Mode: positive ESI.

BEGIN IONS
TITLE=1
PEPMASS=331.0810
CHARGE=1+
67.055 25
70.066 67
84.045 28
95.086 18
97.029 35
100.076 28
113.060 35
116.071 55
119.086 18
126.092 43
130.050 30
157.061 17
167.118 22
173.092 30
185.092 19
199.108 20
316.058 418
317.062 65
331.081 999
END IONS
Low-mass fragments fit 173.092 C7H13N2O3+, 167.118 C9H15N2O+, 130.050 C5H8NO3+, 126.092 C7H12NO+, 116.071 C5H10NO2+, 113.060 C6H9O2+, 100.076 C5H10NO+, 97.029 C5H5O2+, 84.045 C4H6NO+. It comes off at 2.7 min.

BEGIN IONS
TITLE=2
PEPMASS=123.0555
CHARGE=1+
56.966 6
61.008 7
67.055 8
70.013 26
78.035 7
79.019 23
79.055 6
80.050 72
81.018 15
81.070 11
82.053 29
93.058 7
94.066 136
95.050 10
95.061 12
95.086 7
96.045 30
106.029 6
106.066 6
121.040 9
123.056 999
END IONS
Tentative composition C6H7N2O+. It comes off at 2.7 min.

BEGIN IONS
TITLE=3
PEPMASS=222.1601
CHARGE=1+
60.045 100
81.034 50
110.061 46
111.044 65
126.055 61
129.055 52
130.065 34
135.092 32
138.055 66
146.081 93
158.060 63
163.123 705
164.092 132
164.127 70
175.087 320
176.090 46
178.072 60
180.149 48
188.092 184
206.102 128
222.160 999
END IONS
Likely formula C12H19N3O ([M+H]+, ion C12H20N3O+). It comes off at 2.7 min.

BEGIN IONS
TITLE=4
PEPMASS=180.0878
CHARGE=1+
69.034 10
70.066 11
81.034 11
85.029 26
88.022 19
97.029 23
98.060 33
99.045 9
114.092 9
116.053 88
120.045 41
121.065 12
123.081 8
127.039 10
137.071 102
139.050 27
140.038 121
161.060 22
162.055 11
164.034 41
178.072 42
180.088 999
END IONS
Low-mass fragments fit 137.071 C7H9N2O+, 123.081 C8H11O+, 121.065 C8H9O+, 114.092 C6H12NO+. It comes off at 2.8 min.

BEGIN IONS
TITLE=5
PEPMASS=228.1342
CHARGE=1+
70.066 54 C4H8N+
84.045 60 C4H6NO+
85.029 56 C4H5O2+
113.035 57 C4H5N2O2+
126.092 91 C7H12NO+
130.050 47 C5H8NO3+ loss of C5H10N2
151.087 82 C8H11N2O+ loss of C2H7NO2
169.072 105
169.097 827 C8H13N2O2+ loss of C2H5NO
170.101 58
175.087 60 C10H11N2O+ loss of 2 H2O + NH3
186.124 999 C8H16N3O2+ loss of C2H2O
187.127 79
193.097 168 C10H13N2O2+ loss of H2O + NH3
195.040 390
195.076 78
208.097 121
209.129 67
211.108 187 C10H15N2O3+ loss of NH3
212.067 156
226.093 55
228.135 347 C10H18N3O3+ (precursor)
END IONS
Tentative composition C10H18N3O3+. It comes off at 2.8 min.

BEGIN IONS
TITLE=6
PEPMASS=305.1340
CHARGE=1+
85.029 129 C4H5O2+
97.029 148 C5H5O2+
98.061 117 C5H8NO+
99.045 93 C5H7O2+
116.071 112 C5H10NO2+
127.039 108 C6H7O3+
128.034 111 C5H6NO3+
139.050 141 C6H7N2O2+
144.066 189 C6H10NO3+
157.061 259 C6H9N2O3+
162.076 155 C6H12NO4+
191.082 304 C10H11N2O2+
209.092 274 C10H13N2O3+ loss of C2H8O4
227.103 586 C10H15N2O4+ loss of C2H6O3
228.087 110 C10H14NO5+ loss of C2H7NO2
233.092 200 C12H13N2O3+ loss of H8O4
251.103 197 C12H15N2O4+ loss of 3 H2O
269.113 252
270.095 124
287.124 507 C12H19N2O6+ loss of H2O
288.107 541
305.135 999 C12H21N2O7+ (precursor)
END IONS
Tentatively Deoxyfructosazine, OCC(O)C(O)Cc1cnc(C(O)C(O)C(O)CO)cn1 or a related isomer (C12H20N2O7, [M+H]+). This scan alone may not settle the call. It comes off at 2.8 min.
Chance of each structure for C12H20N2O7 [M+H]+: Deoxyfructosazine, OCC(O)C(O)Cc1cnc(C(O)C(O)C(O)CO)cn1 (9%) | OCC(O)C(O)Cc1cncc(C(O)C(O)C(O)CO)n1 (8%) | not listed (83%)

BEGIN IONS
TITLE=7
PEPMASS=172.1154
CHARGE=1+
57.071 999 C4H9+
59.991 319 CH2NS+
70.066 46 C4H8N+
72.045 48
84.045 47
89.072 76
98.985 60
109.102 49 C8H13+ loss of CH5NS
111.056 50
113.071 90
114.092 196
115.087 81
116.053 379 C5H10NS+ loss of C4H8
126.038 84
130.050 51
130.098 202
131.118 158
156.012 472
156.048 299
157.097 48
170.064 59
172.115 55 C9H18NS+ (precursor)
END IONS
Tentative composition C9H18NS+. The call may need more than this one scan. It comes off at 2.8 min.
Chance of each structure for C9H17NS [M+H]+: CC(C)CCCCCN=C=S (in silico) (11%) | 1-isothiocyanato-2,4,4-trimethylpentane, CC(CN=C=S)CC(C)(C)C (7%) | 2-isothiocyanato-2,4,4-trimethylpentane, CC(C)(C)CC(C)(C)N=C=S (5%) | not listed (77%)

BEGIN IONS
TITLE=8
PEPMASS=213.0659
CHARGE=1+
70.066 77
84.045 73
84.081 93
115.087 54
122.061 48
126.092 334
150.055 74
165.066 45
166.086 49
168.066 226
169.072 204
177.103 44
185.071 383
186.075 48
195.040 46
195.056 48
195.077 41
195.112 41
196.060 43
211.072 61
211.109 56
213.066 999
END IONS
Likely formula C12H8N2O2 ([M+H]+, ion C12H9N2O2+). It comes off at 2.8 min.

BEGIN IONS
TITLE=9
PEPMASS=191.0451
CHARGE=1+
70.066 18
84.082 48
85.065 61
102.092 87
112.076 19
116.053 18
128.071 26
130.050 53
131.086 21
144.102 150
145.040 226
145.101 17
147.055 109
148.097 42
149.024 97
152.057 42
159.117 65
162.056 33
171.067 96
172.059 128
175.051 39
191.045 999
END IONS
Likely formula C9H6N2O3 ([M+H]+, ion C9H7N2O3+). It comes off at 2.8 min.

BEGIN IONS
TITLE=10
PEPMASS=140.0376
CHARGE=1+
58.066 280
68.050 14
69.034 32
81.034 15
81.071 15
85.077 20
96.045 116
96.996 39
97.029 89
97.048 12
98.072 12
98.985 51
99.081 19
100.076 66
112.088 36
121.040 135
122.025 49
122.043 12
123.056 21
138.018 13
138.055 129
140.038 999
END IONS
Likely formula C3H9NO3S ([M+H]+, ion C3H10NO3S+). It comes off at 2.8 min.

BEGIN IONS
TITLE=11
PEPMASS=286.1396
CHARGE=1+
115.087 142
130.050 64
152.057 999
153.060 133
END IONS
Tentative composition C12H20N3O5+. This ion alone may not settle the call. It comes off at 2.8 min.

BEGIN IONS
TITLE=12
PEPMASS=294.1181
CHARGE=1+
69.034 68 C4H5O+
84.045 214 C4H6NO+
87.045 55 C4H7O2+
100.040 61 C4H6NO2+
101.060 60 C5H9O2+
118.050 48 C4H8NO3+
126.055 999 C6H8NO2+
127.059 62
138.055 575 C7H8NO2+
139.059 47
144.066 90 C6H10NO3+
168.066 72 C8H10NO3+
184.061 177 C8H10NO4+
186.077 45 C8H12NO4+
202.071 123 C8H12NO5+ loss of C3H8O3
276.109 63 C11H18NO7+ loss of H2O
END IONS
Likely N-Acetylmuramic Acid, CC(=O)NC1C(O)OC(CO)C(O)C1OC(C)C(=O)O or a close isomer (C11H19NO8, [M+H]+). Likely class: Organooxygen compounds. It comes off at 2.9 min.
Chance of each structure for C11H19NO8 [M+H]+: N-Acetylmuramic Acid, CC(=O)NC1C(O)OC(CO)C(O)C1OC(C)C(=O)O (35%) | not listed (65%)

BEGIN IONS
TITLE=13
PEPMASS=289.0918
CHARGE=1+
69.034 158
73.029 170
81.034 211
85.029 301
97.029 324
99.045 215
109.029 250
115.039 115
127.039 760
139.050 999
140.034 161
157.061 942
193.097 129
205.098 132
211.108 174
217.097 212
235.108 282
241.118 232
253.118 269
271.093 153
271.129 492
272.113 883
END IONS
Tentative composition C12H17O8+. Some main peaks are unassigned, so the spectrum may be mixed. It comes off at 2.9 min.

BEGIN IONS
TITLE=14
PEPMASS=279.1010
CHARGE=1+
57.071 61 C4H9+
86.061 999 C4H8NO+
87.064 42
98.061 71 C5H8NO+
116.053 42 C5H10NS+
144.066 643 C6H10NO3+
149.024 879 C8H5O3+
149.075 119 C5H13N2OS+
149.108 48 C9H13N2+
150.027 68
174.128 45
233.048 42 C9H13O5S+ loss of CH6N2
234.149 244
260.115 53
END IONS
Tentative composition C10H19N2O5S+. The call may need more than this one scan. It comes off at 3.0 min.
Chance of each structure for C10H18N2O5S [M+H]+: gamma-Glutamylmethionine, CSCCC(NC(=O)CCC(N)C(=O)O)C(=O)O (54%) | not listed (46%)

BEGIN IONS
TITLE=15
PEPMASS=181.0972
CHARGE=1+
69.034 18 C4H5O+
71.050 20 C4H7O+
83.050 43 C5H7O+ loss of C4H6N2O
85.029 36 C4H5O2+ loss of C5H8N2
86.061 18 C4H8NO+ loss of C5H5NO
88.022 27
97.029 71 C5H5O2+ loss of C4H8N2
101.060 82 C5H9O2+ loss of C4H4N2
116.053 105
123.056 34 C6H7N2O+ loss of C3H6O
123.081 24 C8H11O+ loss of CH2N2O
125.071 31 C6H9N2O+ loss of C3H4O
137.071 22 C7H9N2O+ loss of C2H4O
139.051 20 C6H7N2O2+ loss of C3H6
140.037 40
141.066 50 C6H9N2O2+ loss of C3H4
153.102 20 C8H13N2O+ loss of CO
164.071 30 C9H10NO2+ loss of NH3
165.057 28
165.067 20 C8H9N2O2+ loss of CH4
179.063 22
181.097 999 C9H13N2O2+ (precursor)
END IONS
Tentative composition C9H13N2O2+. It comes off at 3.0 min.

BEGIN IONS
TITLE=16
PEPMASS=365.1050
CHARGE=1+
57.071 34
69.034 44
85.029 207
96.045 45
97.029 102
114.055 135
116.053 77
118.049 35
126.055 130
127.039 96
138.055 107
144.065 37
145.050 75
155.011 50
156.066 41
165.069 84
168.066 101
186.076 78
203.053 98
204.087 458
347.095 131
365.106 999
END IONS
Ion formula C12H22NaO11+; adduct and structure open. This scan alone may not settle the call. It comes off at 3.0 min.

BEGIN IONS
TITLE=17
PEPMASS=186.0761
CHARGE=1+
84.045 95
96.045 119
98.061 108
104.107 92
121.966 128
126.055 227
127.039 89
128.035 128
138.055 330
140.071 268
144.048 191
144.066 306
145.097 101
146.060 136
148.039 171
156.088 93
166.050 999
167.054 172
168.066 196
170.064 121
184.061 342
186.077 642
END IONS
Ion formula C8H12NO4+; adduct and structure open. It comes off at 3.0 min.

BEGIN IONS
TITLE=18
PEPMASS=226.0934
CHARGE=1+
84.045 49 C4H6NO+
124.040 64 C6H6NO2+
130.050 53 C5H8NO3+ loss of C3H4N4
142.061 130 C5H8N3O2+ loss of C3H4N2O
151.061 56 C6H7N4O+ loss of C2H5NO2
153.041 52 C5H5N4O2+ loss of C3H7NO
167.057 63 C6H7N4O2+ loss of C2H5NO
169.072 999 C6H9N4O2+ loss of C2H3NO
170.075 55
179.082 69
182.045 85
183.088 643 C7H11N4O2+ loss of HNCO
184.092 47
185.092 78
190.087 48
194.068 73 C7H8N5O2+ loss of CH4O
195.075 665 C7H9N5O2+•
196.080 49
208.061 47
208.097 129
209.056 199
226.094 624 C8H12N5O3+ (precursor)
END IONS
Likely formula C8H11N5O3 ([M+H]+, ion C8H12N5O3+). It comes off at 3.1 min.

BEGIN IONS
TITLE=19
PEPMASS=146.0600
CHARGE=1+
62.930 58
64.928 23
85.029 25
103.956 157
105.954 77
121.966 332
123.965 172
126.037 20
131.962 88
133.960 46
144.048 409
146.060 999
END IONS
Tentative composition C9H8NO+. The call may need more than this one scan. Some main peaks are unassigned, so the spectrum may be mixed. It comes off at 3.1 min.

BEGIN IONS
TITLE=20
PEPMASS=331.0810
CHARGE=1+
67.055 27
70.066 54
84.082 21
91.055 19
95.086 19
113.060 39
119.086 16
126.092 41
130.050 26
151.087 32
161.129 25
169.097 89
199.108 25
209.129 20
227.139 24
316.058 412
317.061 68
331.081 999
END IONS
Low-mass fragments fit 169.097 C8H13N2O2+, 161.129 C7H17N2O2+, 151.087 C8H11N2O+, 130.050 C5H8NO3+, 126.092 C7H12NO+, 113.060 C6H9O2+. It comes off at 3.1 min.

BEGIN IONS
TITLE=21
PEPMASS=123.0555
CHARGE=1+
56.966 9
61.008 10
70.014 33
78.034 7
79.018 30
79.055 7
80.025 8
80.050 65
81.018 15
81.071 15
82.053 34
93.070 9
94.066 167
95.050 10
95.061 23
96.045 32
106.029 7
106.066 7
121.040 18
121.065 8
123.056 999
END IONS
Tentative composition C6H7N2O+. Possibly formed in the source. It comes off at 3.1 min.

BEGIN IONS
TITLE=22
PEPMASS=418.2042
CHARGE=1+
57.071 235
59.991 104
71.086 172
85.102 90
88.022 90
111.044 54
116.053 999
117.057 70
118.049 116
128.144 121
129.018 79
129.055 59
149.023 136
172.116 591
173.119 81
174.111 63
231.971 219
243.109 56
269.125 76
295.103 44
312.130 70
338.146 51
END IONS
Low-mass fragments fit 129.055 C6H9O3+, 129.018 C5H5O4+, 128.144 C8H18N+, 111.044 C6H7O2+, 85.102 C6H13+. Ranked ion formulas (unconfirmed): C23H32NO4S+ (58% of fragment height). It comes off at 3.1 min.

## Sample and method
Sample origin: Streptomyces nojiriensis
Acquired on: Q Exactive HF
Run details: material: culture extract; genotype: wild type; genome: CP071139; strain: JCM 3382
Title: LC-MS/MS analaysis of Streptomyces nojiriensis JCM 3382 for secondary metabolite screening
Keywords: Streptomyces nojiriensis JCM 3382, antibiotics, nojirimycin, biosynthetic gene cluster, secondary metabolism, comparative genomics
